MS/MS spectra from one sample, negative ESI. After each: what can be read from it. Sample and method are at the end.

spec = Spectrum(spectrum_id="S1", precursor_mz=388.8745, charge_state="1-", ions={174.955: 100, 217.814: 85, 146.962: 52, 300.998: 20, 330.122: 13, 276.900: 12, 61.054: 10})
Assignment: Likely inorganic or metal-containing ion. tR 0.6 min. CE 40.

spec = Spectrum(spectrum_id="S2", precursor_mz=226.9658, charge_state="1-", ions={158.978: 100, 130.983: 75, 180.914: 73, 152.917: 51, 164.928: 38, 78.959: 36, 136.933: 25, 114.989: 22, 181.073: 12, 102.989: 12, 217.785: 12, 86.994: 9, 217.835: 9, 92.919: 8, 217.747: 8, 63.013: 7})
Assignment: Likely inorganic or metal-containing ion. The spectrum may be mixed. tR 0.6 min. CE 40.

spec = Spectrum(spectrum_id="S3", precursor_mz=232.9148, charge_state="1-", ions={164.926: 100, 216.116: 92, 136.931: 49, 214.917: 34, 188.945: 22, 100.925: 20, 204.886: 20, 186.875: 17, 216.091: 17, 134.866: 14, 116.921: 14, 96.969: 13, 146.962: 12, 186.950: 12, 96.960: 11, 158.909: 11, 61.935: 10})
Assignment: Likely inorganic or metal-containing ion. The spectrum may be mixed. tR 0.6 min. CE 40.

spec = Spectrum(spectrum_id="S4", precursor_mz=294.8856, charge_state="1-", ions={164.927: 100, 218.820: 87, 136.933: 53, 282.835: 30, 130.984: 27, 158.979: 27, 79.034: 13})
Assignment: Likely inorganic or metal-containing ion. The spectrum may be mixed. tR 0.6 min. CE 40.

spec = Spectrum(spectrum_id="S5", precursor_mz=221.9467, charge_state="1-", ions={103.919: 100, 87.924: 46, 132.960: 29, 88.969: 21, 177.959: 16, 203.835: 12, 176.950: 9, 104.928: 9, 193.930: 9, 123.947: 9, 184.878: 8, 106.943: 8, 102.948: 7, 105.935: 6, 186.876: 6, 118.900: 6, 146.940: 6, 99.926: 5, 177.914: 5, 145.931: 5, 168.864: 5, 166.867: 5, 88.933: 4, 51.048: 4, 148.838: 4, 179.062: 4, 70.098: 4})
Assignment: Likely inorganic or metal-containing ion. tR 0.6 min. CE 40.

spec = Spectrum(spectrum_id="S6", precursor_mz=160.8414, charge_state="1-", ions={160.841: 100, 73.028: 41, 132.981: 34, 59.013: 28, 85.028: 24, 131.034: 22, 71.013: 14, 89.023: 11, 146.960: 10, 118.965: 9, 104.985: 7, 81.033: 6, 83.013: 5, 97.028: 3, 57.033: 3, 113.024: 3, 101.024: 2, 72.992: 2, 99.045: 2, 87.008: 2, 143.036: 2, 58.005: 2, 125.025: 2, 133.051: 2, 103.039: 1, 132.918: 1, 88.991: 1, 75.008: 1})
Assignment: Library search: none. No confident formula. The spectrum may be mixed. tR 0.6 min. CE 40.

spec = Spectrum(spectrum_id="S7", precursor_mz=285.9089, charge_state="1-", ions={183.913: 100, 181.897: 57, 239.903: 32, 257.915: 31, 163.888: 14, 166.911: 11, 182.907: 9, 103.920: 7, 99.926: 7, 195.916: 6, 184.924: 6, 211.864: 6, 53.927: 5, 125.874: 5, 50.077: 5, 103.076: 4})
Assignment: Likely inorganic or metal-containing ion. tR 0.6 min. CE 40.

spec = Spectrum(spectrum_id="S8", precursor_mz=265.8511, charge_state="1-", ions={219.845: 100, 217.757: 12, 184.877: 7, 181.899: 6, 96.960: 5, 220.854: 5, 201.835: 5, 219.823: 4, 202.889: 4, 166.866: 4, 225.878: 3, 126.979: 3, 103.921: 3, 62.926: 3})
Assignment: Likely inorganic or metal-containing ion. tR 0.6 min. CE 40.

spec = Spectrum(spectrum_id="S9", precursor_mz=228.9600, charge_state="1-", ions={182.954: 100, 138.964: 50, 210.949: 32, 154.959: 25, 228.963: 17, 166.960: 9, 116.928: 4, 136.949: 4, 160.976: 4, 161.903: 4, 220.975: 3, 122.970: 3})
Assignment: Likely inorganic or metal-containing ion. tR 0.6 min. CE 40.

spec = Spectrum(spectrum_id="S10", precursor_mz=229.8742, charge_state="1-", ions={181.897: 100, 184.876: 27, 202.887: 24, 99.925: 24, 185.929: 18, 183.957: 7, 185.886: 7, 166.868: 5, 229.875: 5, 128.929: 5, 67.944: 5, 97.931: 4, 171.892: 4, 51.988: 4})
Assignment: Likely inorganic or metal-containing ion. tR 0.6 min. CE 40.

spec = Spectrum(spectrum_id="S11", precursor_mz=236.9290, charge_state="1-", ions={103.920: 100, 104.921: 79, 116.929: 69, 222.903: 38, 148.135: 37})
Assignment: Likely inorganic or metal-containing ion. tR 0.6 min. CE 40.

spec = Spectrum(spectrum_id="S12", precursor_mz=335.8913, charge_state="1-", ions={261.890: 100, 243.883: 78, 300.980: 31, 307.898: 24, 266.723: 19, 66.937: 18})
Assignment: Likely inorganic or metal-containing ion. A better scan would help confirm this. tR 0.6 min. CE 40.

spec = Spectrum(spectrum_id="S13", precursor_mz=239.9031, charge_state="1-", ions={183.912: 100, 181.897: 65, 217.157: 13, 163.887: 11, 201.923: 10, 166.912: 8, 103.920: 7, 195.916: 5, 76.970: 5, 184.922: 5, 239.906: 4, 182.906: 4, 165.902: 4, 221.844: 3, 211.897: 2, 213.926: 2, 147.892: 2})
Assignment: Likely inorganic or metal-containing ion. tR 0.6 min. CE 40.

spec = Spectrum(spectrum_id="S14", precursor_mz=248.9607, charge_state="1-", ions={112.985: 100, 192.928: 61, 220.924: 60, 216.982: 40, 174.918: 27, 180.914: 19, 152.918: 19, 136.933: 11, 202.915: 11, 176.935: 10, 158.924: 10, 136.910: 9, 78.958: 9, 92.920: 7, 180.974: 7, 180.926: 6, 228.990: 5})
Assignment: Likely inorganic or metal-containing ion. The spectrum may be mixed. tR 0.6 min. CE 40.

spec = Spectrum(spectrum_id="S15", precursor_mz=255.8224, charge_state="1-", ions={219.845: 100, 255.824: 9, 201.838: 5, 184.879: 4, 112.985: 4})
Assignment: Likely inorganic or metal-containing ion. tR 0.6 min. CE 40.

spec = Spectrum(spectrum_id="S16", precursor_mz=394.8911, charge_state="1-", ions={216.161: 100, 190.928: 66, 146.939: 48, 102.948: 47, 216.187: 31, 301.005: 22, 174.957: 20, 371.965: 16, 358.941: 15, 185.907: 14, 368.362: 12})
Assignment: Likely inorganic or metal-containing ion. tR 0.6 min. CE 40.

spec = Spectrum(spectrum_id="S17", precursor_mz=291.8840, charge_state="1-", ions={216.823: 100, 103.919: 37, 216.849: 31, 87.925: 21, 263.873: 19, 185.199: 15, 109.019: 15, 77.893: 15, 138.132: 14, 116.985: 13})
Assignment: Likely inorganic or metal-containing ion. tR 0.6 min. CE 40.

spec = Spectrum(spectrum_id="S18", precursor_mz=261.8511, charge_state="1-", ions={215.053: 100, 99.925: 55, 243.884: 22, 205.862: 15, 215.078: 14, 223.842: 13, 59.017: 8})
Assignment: Tentative composition C6H2Br2NO-. Another ion of the same compound would help confirm this. Some main peaks are unassigned, so the spectrum may be mixed. tR 0.6 min. CE 40.

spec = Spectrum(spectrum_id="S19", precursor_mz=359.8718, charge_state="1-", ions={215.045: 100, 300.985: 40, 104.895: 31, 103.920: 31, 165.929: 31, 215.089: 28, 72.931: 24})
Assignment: Likely inorganic or metal-containing ion. tR 0.6 min. CE 40.

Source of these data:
Species: Triticum aestivum
Instrument: Thermo Q Exactive HF-X Orbitrap
Study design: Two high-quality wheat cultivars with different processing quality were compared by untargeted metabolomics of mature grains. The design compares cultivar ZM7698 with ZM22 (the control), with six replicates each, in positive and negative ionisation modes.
This injection: extract: 80% methanol; strain: Zhengmai 7698; material: grain; method: negative polarity, C18; cultivar: ZM7698
Title: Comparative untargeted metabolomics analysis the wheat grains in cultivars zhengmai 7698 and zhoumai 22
